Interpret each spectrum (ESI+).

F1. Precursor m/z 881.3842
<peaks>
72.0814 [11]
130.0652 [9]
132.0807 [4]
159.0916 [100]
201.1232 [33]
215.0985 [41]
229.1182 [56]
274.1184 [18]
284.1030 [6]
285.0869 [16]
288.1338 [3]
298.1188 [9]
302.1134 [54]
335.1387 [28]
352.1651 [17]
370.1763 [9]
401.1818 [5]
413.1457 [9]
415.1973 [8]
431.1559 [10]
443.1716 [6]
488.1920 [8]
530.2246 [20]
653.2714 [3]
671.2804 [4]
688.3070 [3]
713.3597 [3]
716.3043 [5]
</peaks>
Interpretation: Ion formula probably C45H53N8O11+. Eluted at 11.6 min.
Annotated peaks: 72.0814 C4H10N+; 130.0652 C9H8N+; 132.0807 C9H10N+; 159.0916 C10H11N2+; 201.1232 C9H17N2O3+; 215.0985 C4H15N4O6+; 229.1182 C10H17N2O4+; 274.1184 C14H16N3O3+; 284.1030 C15H14N3O3+; 285.0869 C15H13N2O4+; 298.1188 C16H16N3O3+; 302.1134 C15H16N3O4+; 335.1387 C20H19N2O3+; 352.1651 C20H22N3O3+; 530.2246 C25H32N5O8+
Structure candidates, most likely first: CC(NC(=O)C(CC(=O)O)NC(=O)C(Cc1c[nH]c2ccccc12)NC(=O)C(Cc1ccccc1)NC(=O)C(Cc1ccc(O)cc1)NC(=O)C(N)Cc1ccc(O)cc1)C(=O)O as [M+NH4]+, p=15%; CC(C)C(NC(=O)C(Cc1ccccc1)NC(=O)C(Cc1c[nH]c2ccccc12)NC(=O)C(CC(=O)O)NC(=O)C(N)CCC(=O)O)C(=O)NC(Cc1c[nH]c2ccccc12)C(=O)O as [M+H]+ (in silico), p=3%; other, p=82%

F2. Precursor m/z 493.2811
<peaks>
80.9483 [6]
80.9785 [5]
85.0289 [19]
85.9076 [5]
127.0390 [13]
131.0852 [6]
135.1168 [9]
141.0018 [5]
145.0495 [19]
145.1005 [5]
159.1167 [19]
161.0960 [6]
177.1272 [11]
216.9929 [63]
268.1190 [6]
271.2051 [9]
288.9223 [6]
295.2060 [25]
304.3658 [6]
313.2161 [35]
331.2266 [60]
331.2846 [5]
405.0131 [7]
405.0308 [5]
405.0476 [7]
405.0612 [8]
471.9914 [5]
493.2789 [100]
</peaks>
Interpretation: Ion formula probably C27H41O8+. Eluted at 11.9 min.
Annotated peaks: 85.0289 C4H5O2+; 127.0390 C6H7O3+; 131.0852 C10H11+; 135.1168 C10H15+; 145.0495 C6H9O4+; 145.1005 C11H13+; 159.1167 C12H15+; 161.0960 C11H13O+; 177.1272 C12H17O+; 271.2051 C19H27O+; 295.2060 C21H27O+; 313.2161 C21H29O2+; 331.2266 C21H31O3+; 493.2789 C27H41O8+ (precursor)

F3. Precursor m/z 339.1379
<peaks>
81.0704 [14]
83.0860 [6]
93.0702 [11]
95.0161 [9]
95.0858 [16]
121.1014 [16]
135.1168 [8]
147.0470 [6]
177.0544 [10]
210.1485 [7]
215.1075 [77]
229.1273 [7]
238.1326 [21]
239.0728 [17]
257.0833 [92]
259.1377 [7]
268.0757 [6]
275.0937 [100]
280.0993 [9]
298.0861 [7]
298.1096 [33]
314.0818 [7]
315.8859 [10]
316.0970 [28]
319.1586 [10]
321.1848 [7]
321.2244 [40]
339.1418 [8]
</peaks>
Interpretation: Low-mass fragments fit 135.1168 C10H15+, 121.1014 C9H13+, 95.0858 C7H11+, 93.0702 C7H9+, 83.0860 C6H11+, 81.0704 C6H9+. No formula scored well. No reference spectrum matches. Eluted at 12.1 min.

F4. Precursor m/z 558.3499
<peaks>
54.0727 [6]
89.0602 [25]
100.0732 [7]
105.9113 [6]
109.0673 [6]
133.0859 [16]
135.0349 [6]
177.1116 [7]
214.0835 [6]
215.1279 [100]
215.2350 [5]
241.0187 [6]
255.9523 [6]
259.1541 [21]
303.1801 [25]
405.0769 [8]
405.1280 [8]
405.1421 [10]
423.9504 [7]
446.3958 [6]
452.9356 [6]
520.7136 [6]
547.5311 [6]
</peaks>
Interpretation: Low-mass fragments fit 89.0602 C4H9O2+. Possible markers: 89.0602 (polyethylene glycol unit). Formula candidates: C25H52NO12+ 0.38. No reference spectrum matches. Eluted at 11.9 min.

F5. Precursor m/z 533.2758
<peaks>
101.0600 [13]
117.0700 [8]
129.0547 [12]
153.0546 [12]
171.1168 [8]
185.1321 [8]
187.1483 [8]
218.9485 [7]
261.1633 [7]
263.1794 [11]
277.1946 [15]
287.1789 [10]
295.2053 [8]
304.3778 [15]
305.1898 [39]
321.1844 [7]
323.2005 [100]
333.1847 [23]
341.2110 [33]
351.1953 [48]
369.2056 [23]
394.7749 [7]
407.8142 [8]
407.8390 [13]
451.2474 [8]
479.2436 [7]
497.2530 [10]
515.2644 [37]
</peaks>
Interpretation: [M+H]+ of C29H40O9; a weak lead is calactin, CC1CC(O)C2(O)OC3CC4(C=O)C(CCC5C4CCC4(C)C(C6=CC(=O)OC6)CCC54O)CC3OC2O1 or something close to it. Eluted at 11.7 min.
Annotated peaks: 101.0600 C5H9O2+; 117.0700 C9H9+; 129.0547 C6H9O3+; 153.0546 C8H9O3+; 171.1168 C13H15+; 185.1321 C14H17+; 187.1483 C14H19+; 261.1633 C20H21+; 263.1794 C20H23+; 277.1946 C21H25+; 287.1789 C22H23+; 295.2053 C21H27O+; 305.1898 C22H25O+; 321.1844 C22H25O2+; 323.2005 C22H27O2+; 341.2110 C22H29O3+; 351.1953 C23H27O3+; 369.2056 C23H29O4+; 451.2474 C28H35O5+; 479.2436 C29H35O6+; 497.2530 C29H37O7+; 515.2644 C29H39O8+
Structure candidates for C29H40O9 [M+H]+, most likely first: calactin, CC1CC(O)C2(O)OC3CC4(C=O)C(CCC5C4CCC4(C)C(C6=CC(=O)OC6)CCC54O)CC3OC2O1, p=14%; other, p=86%

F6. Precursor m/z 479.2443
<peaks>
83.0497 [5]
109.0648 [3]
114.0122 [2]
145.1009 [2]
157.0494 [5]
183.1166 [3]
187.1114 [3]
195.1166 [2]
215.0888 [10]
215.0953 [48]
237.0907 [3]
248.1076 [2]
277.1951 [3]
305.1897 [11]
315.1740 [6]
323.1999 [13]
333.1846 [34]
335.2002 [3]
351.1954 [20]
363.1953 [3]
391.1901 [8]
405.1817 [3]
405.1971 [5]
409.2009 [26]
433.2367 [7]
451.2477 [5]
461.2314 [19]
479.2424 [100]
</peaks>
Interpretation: Ion formula probably C29H35O6+. Eluted at 11.6 min.
Annotated peaks: 83.0497 C5H7O+; 109.0648 C7H9O+; 145.1009 C11H13+; 157.0494 C7H9O4+; 183.1166 C14H15+; 187.1114 C13H15O+; 195.1166 C15H15+; 237.0907 C16H13O2+; 277.1951 C21H25+; 305.1897 C22H25O+; 315.1740 C23H23O+; 323.1999 C22H27O2+; 333.1846 C23H25O2+; 335.2002 C23H27O2+; 351.1954 C23H27O3+; 363.1953 C24H27O3+; 391.1901 C25H27O4+; 409.2009 C25H29O5+; 433.2367 C28H33O4+; 451.2477 C28H35O5+; 461.2314 C29H33O5+; 479.2424 C29H35O6+ (precursor)

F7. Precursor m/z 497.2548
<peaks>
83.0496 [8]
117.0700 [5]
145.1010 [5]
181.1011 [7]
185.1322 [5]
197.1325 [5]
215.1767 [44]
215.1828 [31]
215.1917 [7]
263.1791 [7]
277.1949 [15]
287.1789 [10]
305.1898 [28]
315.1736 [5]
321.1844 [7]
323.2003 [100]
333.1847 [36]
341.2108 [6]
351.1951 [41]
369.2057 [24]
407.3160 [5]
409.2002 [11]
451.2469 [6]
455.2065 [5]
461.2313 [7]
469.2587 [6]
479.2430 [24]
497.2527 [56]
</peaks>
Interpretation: Likely calactin, CC1CC(O)C2(O)OC3CC4(C=O)C(CCC5C4CCC4(C)C(C6=CC(=O)OC6)CCC54O)CC3OC2O1 (C29H40O9, [M+H-2H2O]+). Eluted at 11.6 min.
Annotated peaks: 83.0496 C5H7O+; 117.0700 C9H9+; 145.1010 C11H13+; 181.1011 C14H13+; 185.1322 C14H17+; 197.1325 C15H17+; 263.1791 C20H23+; 277.1949 C21H25+; 287.1789 C22H23+; 305.1898 C22H25O+; 315.1736 C23H23O+; 321.1844 C22H25O2+; 323.2003 C22H27O2+; 333.1847 C23H25O2+; 341.2108 C22H29O3+; 351.1951 C23H27O3+; 369.2057 C23H29O4+; 409.2002 C25H29O5+; 451.2469 C28H35O5+; 455.2065 C26H31O7+; 461.2313 C29H33O5+; 469.2587 C28H37O6+; 479.2430 C29H35O6+; 497.2527 C29H37O7+ (precursor)
Structure candidates for C29H40O9 [M+H-2H2O]+, most likely first: calactin, CC1CC(O)C2(O)OC3CC4(C=O)C(CCC5C4CCC4(C)C(C6=CC(=O)OC6)CCC54O)CC3OC2O1, p=75%; CC1CC(O)C2(O)OC3CC4(C=O)C(CCC5C4CCC4(C)C(C6=CCOC6=O)CCC54O)CC3OC2O1, p=4%; CC1CC(O)C2(O)OC3CC4CCC5C(CCC6(C)C(C7=CC(=O)OC7)CCC56O)C4(C=O)CC3OC2O1, p=4%; other, p=17%

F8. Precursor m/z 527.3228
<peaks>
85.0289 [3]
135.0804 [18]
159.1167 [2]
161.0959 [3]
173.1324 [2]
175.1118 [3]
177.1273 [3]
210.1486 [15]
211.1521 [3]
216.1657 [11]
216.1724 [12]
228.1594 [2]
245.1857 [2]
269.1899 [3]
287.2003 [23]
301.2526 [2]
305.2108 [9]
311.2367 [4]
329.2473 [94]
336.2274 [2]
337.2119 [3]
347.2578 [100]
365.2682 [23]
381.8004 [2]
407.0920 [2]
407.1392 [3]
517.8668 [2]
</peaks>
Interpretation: C28H47O9+; most likely C28H46O9 as [M+H]+. No structure assigned. Eluted at 11.9 min.
Annotated peaks: 135.0804 C9H11O+; 287.2003 C19H27O2+; 305.2108 C19H29O3+; 329.2473 C22H33O2+; 347.2578 C22H35O3+; 365.2682 C22H37O4+

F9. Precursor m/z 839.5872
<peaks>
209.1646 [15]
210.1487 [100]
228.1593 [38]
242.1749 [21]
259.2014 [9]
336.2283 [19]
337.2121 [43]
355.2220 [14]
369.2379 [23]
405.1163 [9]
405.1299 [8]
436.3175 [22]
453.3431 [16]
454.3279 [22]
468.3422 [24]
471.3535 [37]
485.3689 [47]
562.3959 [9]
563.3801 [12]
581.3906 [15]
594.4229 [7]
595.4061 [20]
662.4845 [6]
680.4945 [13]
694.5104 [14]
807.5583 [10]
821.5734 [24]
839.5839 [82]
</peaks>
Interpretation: Neutral losses: CH4O to 807.5583. No formula scored well. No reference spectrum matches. Eluted at 11.9 min.

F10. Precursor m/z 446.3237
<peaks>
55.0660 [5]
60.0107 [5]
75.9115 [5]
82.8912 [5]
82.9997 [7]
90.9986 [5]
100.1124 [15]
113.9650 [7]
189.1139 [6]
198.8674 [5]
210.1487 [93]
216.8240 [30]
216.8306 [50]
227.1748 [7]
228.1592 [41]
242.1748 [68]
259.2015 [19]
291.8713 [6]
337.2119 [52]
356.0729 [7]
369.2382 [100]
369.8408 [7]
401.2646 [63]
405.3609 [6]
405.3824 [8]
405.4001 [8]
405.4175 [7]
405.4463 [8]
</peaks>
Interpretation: Neutral losses: C2H7N to 401.2646. Low-mass fragments fit 100.1124 C6H14N+. No formula scored well. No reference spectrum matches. Eluted at 11.7 min.

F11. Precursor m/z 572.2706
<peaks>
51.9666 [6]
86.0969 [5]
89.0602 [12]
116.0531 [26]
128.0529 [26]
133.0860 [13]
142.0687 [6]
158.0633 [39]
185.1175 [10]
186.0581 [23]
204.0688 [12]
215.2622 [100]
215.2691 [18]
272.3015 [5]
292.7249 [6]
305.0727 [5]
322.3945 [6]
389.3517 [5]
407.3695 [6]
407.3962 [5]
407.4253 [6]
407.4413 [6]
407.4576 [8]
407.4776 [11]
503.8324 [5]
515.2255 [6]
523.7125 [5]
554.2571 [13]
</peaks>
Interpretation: Low-mass fragments fit 89.0602 C4H9O2+, 86.0969 C5H12N+. No formula scored well. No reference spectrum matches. Eluted at 12.0 min.

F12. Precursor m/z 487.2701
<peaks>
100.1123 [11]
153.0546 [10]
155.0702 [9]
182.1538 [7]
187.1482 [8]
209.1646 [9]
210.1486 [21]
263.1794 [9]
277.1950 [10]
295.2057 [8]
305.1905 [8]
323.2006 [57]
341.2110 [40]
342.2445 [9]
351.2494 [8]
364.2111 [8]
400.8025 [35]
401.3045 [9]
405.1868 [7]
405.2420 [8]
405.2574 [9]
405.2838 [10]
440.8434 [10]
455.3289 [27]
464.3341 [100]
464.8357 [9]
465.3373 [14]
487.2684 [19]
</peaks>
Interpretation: Ion formula probably C28H39O7+. Much of the strong signal is not assigned to this ion. Eluted at 11.7 min.

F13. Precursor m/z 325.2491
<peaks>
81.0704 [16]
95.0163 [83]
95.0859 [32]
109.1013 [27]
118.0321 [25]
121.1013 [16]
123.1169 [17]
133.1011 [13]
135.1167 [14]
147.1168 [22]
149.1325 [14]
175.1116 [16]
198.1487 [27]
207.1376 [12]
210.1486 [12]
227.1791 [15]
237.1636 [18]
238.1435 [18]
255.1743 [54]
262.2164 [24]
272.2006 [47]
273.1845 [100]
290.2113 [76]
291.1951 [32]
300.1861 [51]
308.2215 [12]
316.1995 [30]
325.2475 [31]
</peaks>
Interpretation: Ion formula probably C18H33N2O3+. Eluted at 12.2 min.
Annotated peaks: 81.0704 C6H9+; 95.0859 C7H11+; 109.1013 C8H13+; 121.1013 C9H13+; 123.1169 C9H15+; 133.1011 C10H13+; 135.1167 C10H15+; 147.1168 C11H15+; 149.1325 C11H17+; 175.1116 C12H15O+; 198.1487 C11H20NO2+; 207.1376 C13H19O2+; 210.1486 C12H20NO2+; 227.1791 C17H23+; 238.1435 C13H20NO3+; 262.2164 C17H28NO+; 272.2006 C18H26NO+; 290.2113 C18H28NO2+; 308.2215 C18H30NO3+; 325.2475 C18H33N2O3+ (precursor)

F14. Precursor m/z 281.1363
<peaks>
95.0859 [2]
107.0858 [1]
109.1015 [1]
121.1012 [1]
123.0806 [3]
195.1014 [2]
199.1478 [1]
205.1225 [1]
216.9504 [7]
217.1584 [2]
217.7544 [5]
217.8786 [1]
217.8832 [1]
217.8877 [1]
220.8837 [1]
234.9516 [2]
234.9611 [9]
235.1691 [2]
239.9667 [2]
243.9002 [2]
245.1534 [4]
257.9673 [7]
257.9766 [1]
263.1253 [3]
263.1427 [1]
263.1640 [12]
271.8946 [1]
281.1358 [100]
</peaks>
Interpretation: Neutral losses: H2O to 263.1253. Low-mass fragments fit 123.0806 C8H11O+, 121.1012 C9H13+, 109.1015 C8H13+, 107.0858 C8H11+, 95.0859 C7H11+. No formula scored well. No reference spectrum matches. Eluted at 11.7 min.

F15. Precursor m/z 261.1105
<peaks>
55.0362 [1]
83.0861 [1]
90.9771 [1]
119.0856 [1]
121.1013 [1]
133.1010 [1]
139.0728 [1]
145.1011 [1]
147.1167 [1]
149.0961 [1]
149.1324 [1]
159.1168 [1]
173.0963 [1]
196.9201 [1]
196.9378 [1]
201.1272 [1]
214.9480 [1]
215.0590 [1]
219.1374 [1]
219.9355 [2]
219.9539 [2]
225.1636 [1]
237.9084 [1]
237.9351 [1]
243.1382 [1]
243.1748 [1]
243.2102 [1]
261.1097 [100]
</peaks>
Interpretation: Low-mass fragments fit 159.1168 C12H15+, 149.1324 C11H17+, 147.1167 C11H15+, 145.1011 C11H13+, 133.1010 C10H13+, 121.1013 C9H13+, 119.0856 C9H11+, 83.0861 C6H11+. No formula scored well. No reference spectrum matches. Eluted at 12.1 min.

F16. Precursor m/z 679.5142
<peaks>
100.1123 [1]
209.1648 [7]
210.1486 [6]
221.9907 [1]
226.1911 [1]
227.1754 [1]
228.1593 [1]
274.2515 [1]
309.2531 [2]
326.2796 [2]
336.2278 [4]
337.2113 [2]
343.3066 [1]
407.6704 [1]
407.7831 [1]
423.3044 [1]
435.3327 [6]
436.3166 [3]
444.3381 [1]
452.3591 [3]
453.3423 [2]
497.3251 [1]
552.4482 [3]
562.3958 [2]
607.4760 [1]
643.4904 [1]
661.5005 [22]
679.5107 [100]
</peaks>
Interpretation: [M+H]+ of C36H66N6O6; a weak lead is O=C1CCCCC(=O)NCCCCCCNC(=O)CCCCC(=O)NCCCCCCNC(=O)CCCCC(=O)NCCCCCCN1 or something close to it. Eluted at 11.8 min.
Annotated peaks: 100.1123 C6H14N+; 209.1648 C12H21N2O+; 210.1486 C12H20NO2+; 226.1911 C12H24N3O+; 227.1754 C12H23N2O2+; 228.1593 C12H22NO3+; 309.2531 C18H33N2O2+; 326.2796 C18H36N3O2+; 336.2278 C18H30N3O3+; 435.3327 C24H43N4O3+; 436.3166 C24H42N3O4+; 452.3591 C24H46N5O3+; 552.4482 C30H58N5O4+; 562.3958 C30H52N5O5+; 643.4904 C36H63N6O4+; 661.5005 C36H65N6O5+; 679.5107 C36H67N6O6+ (precursor)
Structure candidates for C36H66N6O6 [M+H]+, most likely first: O=C1CCCCC(=O)NCCCCCCNC(=O)CCCCC(=O)NCCCCCCNC(=O)CCCCC(=O)NCCCCCCN1, p=36%; other, p=64%

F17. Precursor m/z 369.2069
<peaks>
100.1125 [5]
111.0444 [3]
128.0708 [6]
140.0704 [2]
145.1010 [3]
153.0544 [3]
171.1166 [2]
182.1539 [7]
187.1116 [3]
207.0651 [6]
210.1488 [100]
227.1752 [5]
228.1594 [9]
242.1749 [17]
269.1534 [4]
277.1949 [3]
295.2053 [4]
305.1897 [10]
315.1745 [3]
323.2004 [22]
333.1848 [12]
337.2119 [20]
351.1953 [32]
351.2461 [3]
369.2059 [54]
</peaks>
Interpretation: Ion formula probably C23H29O4+. May be an in-source fragment. Much of the strong signal is not assigned to this ion. Eluted at 11.7 min.

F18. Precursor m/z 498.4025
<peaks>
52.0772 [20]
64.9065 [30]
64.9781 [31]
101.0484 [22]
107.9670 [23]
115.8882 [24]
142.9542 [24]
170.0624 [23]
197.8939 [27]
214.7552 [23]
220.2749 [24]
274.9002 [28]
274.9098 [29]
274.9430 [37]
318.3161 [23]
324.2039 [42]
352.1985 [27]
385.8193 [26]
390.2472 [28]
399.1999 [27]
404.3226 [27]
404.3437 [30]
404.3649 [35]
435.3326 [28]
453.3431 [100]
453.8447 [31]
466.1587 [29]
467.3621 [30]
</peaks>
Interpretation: Neutral losses: CH5N to 467.3621, C2H7N to 453.3431. No formula scored well. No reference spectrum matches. Eluted at 11.8 min.

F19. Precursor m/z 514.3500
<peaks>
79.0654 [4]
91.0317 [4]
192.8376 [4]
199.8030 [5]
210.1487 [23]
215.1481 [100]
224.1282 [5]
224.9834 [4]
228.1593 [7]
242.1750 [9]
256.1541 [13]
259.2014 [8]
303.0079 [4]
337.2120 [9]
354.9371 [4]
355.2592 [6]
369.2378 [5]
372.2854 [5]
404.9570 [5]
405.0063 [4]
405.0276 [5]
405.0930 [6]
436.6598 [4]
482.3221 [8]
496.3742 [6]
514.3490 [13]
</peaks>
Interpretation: Ion formula probably C26H48N3O7+. Much of the strong signal is not assigned to this ion. Eluted at 11.9 min.

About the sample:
Sample origin: Euploea core
Mass spectrometer: Q Exactive
Study design: Untargeted metabolomics of a gut segment (midgut, MG1) from the butterfly Euploea core.
Study: Euploeacore ECMG1gutsegment untargeted mzxml
Repository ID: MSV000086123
